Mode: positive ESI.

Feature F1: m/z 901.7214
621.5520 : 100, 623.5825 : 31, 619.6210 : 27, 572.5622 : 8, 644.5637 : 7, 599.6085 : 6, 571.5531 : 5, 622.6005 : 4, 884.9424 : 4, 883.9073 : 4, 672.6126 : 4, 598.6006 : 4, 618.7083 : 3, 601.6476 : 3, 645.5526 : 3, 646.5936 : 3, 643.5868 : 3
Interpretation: The ion is C57H98NaO6+. A better scan would help confirm this. Observed at 26.9 min.

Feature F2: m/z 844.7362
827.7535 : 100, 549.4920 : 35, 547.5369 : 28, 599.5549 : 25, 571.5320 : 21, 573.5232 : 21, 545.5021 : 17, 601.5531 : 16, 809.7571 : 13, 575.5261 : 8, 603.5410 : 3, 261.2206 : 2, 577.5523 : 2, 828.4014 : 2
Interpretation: Best ion formula, uncertain: C53H98NO6+. Much of the strong signal is not assigned to this ion. Observed at 26.9 min.

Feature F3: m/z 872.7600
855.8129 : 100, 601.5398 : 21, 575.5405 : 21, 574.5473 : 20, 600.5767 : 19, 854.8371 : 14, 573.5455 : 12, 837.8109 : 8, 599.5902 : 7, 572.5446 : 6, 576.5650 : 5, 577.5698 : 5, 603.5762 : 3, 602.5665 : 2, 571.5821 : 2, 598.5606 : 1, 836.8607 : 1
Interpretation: The ion is C55H100NO6+. What was isolated is the M+2 isotope of that ion. Observed at 26.9 min.

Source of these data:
Source: Homo sapiens
Mass spectrometer: LTQ Velos ETD
Method: LC-MS/MS lipidomics positive mode
Material: blood plasma
Clinical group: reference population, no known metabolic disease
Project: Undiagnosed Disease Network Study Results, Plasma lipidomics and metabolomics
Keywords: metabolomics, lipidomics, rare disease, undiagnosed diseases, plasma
